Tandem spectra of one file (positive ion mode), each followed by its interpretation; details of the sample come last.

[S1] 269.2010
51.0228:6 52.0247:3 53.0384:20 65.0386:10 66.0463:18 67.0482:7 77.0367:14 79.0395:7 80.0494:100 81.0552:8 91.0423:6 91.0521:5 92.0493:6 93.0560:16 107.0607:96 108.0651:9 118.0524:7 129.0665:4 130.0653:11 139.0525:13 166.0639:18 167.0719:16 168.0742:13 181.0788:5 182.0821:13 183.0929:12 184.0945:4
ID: [M+H]+ of C18H24N2, probably 6PPD, CC(C)CC(C)Nc1ccc(Nc2ccccc2)cc1. Class: Organonitrogen compounds. It comes off at 109 s.
Structure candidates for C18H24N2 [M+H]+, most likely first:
- 0.89 6PPD, CC(C)CC(C)Nc1ccc(Nc2ccccc2)cc1
- 0.04 4-N-hexan-2-yl-1-N-phenylbenzene-1,4-diamine, CCCCC(C)Nc1ccc(Nc2ccccc2)cc1
- 0.07 other
Peak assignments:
- m/z 51.0228 C4H3+
- m/z 53.0384 C4H5+
- m/z 65.0386 C5H5+
- m/z 77.0367 C6H5+ phenyl
- m/z 80.0494 C5H6N+
- m/z 92.0493 C6H6N+
- m/z 107.0607 C6H7N2+
- m/z 130.0653 C9H8N+
- m/z 139.0525 C11H7+
- m/z 183.0929 C12H11N2+ (loss of C6H14)

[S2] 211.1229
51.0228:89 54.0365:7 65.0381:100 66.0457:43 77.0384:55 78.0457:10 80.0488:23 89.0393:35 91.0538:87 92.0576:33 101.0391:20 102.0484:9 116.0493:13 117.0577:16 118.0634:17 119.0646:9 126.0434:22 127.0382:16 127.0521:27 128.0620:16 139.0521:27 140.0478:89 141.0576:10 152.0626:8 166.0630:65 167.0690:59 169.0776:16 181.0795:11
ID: Likely formula C14H14N2 ([M+H]+, ion C14H15N2+). It comes off at 111 s.
Structure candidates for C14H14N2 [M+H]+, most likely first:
- 0.07 N,N-diphenylaziridin-1-amine, c1ccc(N(c2ccccc2)N2CC2)cc1
- 0.05 2-ethenyl-1,1-diphenylhydrazine, C=CNN(c1ccccc1)c1ccccc1
- 0.88 other
Peak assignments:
- m/z 51.0228 C4H3+
- m/z 65.0381 C5H5+
- m/z 77.0384 C6H5+
- m/z 80.0488 C5H6N+
- m/z 89.0393 C7H5+
- m/z 91.0538 C7H7+
- m/z 101.0391 C8H5+
- m/z 116.0493 C8H6N+ (loss of C6H9N)
- m/z 118.0634 C8H8N+ (loss of C6H7N)
- m/z 139.0521 C11H7+ (loss of C3H8N2)
- m/z 140.0478 C10H6N+ (loss of C4H9N)
- m/z 166.0630 C12H8N+ (loss of C2H7N)

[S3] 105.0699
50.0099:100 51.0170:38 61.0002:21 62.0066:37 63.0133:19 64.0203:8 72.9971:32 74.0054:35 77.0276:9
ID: Ion formula C8H9+; adduct and structure open. Much of the strong signal is not assigned to this ion. It comes off at 118 s.

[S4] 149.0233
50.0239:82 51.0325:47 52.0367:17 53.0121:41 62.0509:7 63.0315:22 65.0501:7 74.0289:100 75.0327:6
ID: Ion formula probably C8H5O3+. Much of the strong signal is not assigned to this ion. It comes off at 119 s.

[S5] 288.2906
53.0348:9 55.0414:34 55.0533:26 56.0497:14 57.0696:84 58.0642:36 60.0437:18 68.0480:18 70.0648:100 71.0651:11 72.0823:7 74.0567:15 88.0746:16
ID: Ion formula probably C17H38NO2+. It comes off at 124 s.
Structure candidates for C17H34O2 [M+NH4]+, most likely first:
- 0.14 Isopropyl myristate, CCCCCCCCCCCCCC(=O)OC(C)C
- 0.06 7-Methyloctyl octanoate, CCCCCCCC(=O)OCCCCCCC(C)C
- 0.05 Nonyl octanoate, CCCCCCCCCOC(=O)CCCCCCC
- 0.05 octyl 7-methyloctanoate, CCCCCCCCOC(=O)CCCCCC(C)C
- 0.70 other
Peak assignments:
- m/z 55.0533 C4H7+
- m/z 56.0497 C3H6N+
- m/z 57.0696 C4H9+
- m/z 58.0642 C3H8N+
- m/z 60.0437 C2H6NO+
- m/z 68.0480 C4H6N+
- m/z 70.0648 C4H8N+
- m/z 88.0746 C4H10NO+

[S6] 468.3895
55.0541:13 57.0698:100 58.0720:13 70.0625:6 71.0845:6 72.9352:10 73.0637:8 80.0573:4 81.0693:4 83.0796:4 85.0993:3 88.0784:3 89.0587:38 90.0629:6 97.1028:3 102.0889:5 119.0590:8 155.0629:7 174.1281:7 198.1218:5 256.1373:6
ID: [M+NH4]+ of C24H50O7; a weak lead is Hexaethylene glycol monododecyl ether, CCCCCCCCCCCCOCCOCCOCCOCCOCCOCCO or something close to it. It comes off at 128 s.
Structure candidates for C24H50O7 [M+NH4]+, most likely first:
- 0.52 Hexaethylene glycol monododecyl ether, CCCCCCCCCCCCOCCOCCOCCOCCOCCOCCO
- 0.48 other
Peak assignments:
- m/z 55.0541 C4H7+
- m/z 57.0698 C4H9+
- m/z 71.0845 C5H11+
- m/z 73.0637 C4H9O+
- m/z 174.1281 C12H16N+
- m/z 256.1373 C9H22NO7+

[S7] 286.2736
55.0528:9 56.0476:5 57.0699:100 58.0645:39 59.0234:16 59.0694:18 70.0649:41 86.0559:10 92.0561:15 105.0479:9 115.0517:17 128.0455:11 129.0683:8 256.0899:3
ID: Likely formula C17H35NO2 ([M+H]+, ion C17H36NO2+). This scan alone may not settle the call. It comes off at 129 s.
Peak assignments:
- m/z 55.0528 C4H7+
- m/z 57.0699 C4H9+
- m/z 58.0645 C3H8N+
- m/z 70.0649 C4H8N+

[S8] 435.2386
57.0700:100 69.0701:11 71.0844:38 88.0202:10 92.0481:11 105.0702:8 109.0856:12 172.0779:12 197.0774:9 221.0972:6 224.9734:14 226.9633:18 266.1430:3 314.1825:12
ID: By mass alone: 105.0702 C8H9+, 71.0844 C5H11+, 69.0701 C5H9+, 57.0700 C4H9+. No formula scored well. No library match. It comes off at 131 s.

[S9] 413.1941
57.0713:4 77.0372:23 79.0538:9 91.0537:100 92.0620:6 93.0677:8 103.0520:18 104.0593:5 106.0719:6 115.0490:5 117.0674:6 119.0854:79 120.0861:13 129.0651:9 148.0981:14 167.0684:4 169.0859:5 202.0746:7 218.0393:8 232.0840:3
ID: Ion formula probably C24H29O6+. It comes off at 131 s.
Peak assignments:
- m/z 57.0713 C4H9+
- m/z 77.0372 C6H5+
- m/z 79.0538 C6H7+
- m/z 91.0537 C7H7+
- m/z 119.0854 C9H11+
- m/z 169.0859 C9H13O3+

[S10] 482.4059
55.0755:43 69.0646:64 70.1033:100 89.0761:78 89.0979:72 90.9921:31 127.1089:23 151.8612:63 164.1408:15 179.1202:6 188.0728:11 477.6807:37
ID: Ion formula C25H56NO7+; adduct and structure open. This scan alone may not settle the call. Much of the strong signal is not assigned to this ion. It comes off at 134 s.

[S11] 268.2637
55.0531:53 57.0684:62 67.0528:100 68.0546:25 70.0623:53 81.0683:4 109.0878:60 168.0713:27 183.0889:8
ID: Likely formula C17H33NO ([M+H]+, ion C17H34NO+). It comes off at 135 s.
Structure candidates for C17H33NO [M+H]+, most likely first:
- 0.11 CCCC1CCC2CCC(CCCCCC(C)O)N12
- 0.89 other
Peak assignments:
- m/z 55.0531 C4H7+
- m/z 57.0684 C4H9+
- m/z 67.0528 C5H7+
- m/z 81.0683 C6H9+

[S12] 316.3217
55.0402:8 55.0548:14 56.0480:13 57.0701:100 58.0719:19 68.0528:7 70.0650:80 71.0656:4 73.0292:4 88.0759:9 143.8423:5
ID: [M+H]+ of C19H41NO2; a weak lead is 2-[2-hydroxyethyl(pentadecyl)amino]ethanol, CCCCCCCCCCCCCCCN(CCO)CCO or something close to it. Class: Organonitrogen compounds. It comes off at 138 s.
Structure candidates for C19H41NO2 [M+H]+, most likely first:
- 0.56 2-[2-hydroxyethyl(pentadecyl)amino]ethanol, CCCCCCCCCCCCCCCN(CCO)CCO
- 0.44 other
Peak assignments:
- m/z 55.0548 C4H7+
- m/z 56.0480 C3H6N+
- m/z 57.0701 C4H9+
- m/z 70.0650 C4H8N+
- m/z 88.0759 C4H10NO+

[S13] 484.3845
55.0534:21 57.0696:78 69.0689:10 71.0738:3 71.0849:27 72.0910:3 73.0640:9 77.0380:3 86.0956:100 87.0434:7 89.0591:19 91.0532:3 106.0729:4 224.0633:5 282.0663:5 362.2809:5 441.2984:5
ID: Ion formula C24H54NO8+; adduct and structure open. Class: Organooxygen compounds. This scan alone may not settle the call. It comes off at 139 s.
Peak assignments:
- m/z 55.0534 C4H7+
- m/z 57.0696 C4H9+
- m/z 69.0689 C5H9+
- m/z 71.0849 C5H11+
- m/z 73.0640 C4H9O+
- m/z 87.0434 C4H7O2+
- m/z 89.0591 C4H9O2+

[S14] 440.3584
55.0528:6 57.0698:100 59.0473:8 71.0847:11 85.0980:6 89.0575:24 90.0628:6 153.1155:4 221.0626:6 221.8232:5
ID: Likely formula C22H46O7 ([M+NH4]+, ion C22H50NO7+). Class: Organooxygen compounds. It comes off at 140 s.
Structure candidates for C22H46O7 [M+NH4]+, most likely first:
- 0.50 CCCCCCCCCCOCCOCCOCCOCCOCCOCCO
- 0.50 other
Peak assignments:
- m/z 55.0528 C4H7+
- m/z 57.0698 C4H9+
- m/z 59.0473 C3H7O+
- m/z 71.0847 C5H11+

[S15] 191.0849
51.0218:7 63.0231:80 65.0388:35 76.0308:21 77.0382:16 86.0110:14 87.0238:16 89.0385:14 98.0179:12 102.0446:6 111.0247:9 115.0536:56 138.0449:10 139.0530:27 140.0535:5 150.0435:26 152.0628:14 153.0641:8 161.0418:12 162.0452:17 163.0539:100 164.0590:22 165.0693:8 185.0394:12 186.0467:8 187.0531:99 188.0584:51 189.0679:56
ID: Ion formula probably C15H11+. It comes off at 141 s.
Peak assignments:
- m/z 51.0218 C4H3+
- m/z 63.0231 C5H3+
- m/z 65.0388 C5H5+
- m/z 77.0382 C6H5+
- m/z 89.0385 C7H5+
- m/z 115.0536 C9H7+ (loss of C6H4)
- m/z 139.0530 C11H7+ (loss of C4H4)
- m/z 163.0539 C13H7+ (loss of C2H4)
- m/z 165.0693 C13H9+ (loss of C2H2)

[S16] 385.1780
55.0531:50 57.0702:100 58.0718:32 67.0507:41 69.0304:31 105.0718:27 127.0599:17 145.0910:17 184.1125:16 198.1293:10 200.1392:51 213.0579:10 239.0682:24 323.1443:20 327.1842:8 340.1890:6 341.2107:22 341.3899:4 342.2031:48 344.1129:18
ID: By mass alone: 57.0702 C4H9+, 55.0531 C4H7+. No formula scored well. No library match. It comes off at 145 s.

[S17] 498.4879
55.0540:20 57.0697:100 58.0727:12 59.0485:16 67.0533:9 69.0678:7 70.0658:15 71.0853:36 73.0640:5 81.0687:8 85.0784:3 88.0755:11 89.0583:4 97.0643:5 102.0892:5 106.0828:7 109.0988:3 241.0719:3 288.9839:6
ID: Likely formula C31H60O3 ([M+NH4]+, ion C31H64NO3+). It comes off at 146 s.
Peak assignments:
- m/z 55.0540 C4H7+
- m/z 57.0697 C4H9+
- m/z 59.0485 C3H7O+
- m/z 67.0533 C5H7+
- m/z 71.0853 C5H11+
- m/z 73.0640 C4H9O+
- m/z 81.0687 C6H9+
- m/z 97.0643 C6H9O+

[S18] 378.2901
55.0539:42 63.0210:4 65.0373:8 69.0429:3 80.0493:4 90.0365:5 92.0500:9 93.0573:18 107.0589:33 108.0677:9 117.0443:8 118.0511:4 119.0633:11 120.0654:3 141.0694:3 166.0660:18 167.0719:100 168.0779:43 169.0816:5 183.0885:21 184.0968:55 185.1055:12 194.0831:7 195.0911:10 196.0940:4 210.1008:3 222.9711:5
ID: By mass alone: 92.0500 C6H6N+, 55.0539 C4H7+. No formula scored well. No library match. It comes off at 146 s.

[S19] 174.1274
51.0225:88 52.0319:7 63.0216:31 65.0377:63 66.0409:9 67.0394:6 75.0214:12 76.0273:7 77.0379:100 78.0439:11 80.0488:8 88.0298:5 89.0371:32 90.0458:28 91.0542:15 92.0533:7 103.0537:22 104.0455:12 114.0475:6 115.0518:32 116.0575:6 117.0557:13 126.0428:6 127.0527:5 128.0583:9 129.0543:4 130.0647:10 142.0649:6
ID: Tentatively 2,2,4-Trimethyl-1,2-dihydroquinoline, CC1=CC(C)(C)Nc2ccccc21 (C12H15N, [M+H]+). It comes off at 147 s.
Structure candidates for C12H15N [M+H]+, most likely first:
- 0.55 2,2,4-Trimethyl-1,2-dihydroquinoline, CC1=CC(C)(C)Nc2ccccc21
- 0.45 other
Peak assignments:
- m/z 51.0225 C4H3+
- m/z 63.0216 C5H3+
- m/z 65.0377 C5H5+
- m/z 77.0379 C6H5+ (loss of C6H11N)
- m/z 80.0488 C5H6N+ (loss of C7H10)
- m/z 89.0371 C7H5+ (loss of C5H11N)
- m/z 91.0542 C7H7+ (loss of C5H9N)
- m/z 103.0537 C8H7+ (loss of C4H9N)
- m/z 130.0647 C9H8N+ (loss of C3H8)

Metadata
Organism or sample type: Antarctic bacteria
MS platform: Agilent QTOF
Medium: ISP4
Dataset: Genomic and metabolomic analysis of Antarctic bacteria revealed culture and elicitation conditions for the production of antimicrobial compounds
Keywords: Metabolome, Antarctic, Bacteria
Accession: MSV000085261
